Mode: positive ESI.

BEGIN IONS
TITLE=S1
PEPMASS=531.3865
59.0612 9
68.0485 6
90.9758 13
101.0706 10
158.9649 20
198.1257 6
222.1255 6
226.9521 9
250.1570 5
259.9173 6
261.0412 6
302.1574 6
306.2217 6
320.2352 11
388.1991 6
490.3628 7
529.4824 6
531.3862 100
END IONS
Low-mass fragments fit 101.0706 C4H9N2O+, 59.0612 C2H7N2+. Retention 23.5 min.

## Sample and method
Source: Pseudomonas aeruginosa
MS platform: timsTOF Pro
Run details: time: grown to OD600 about 2; strain: isolate F1764; extract: methanol; material: bacterial cell pellet; medium: LB medium; method: reversed-phase C18 LC-MS, ESI positive, timsTOF Pro
Project: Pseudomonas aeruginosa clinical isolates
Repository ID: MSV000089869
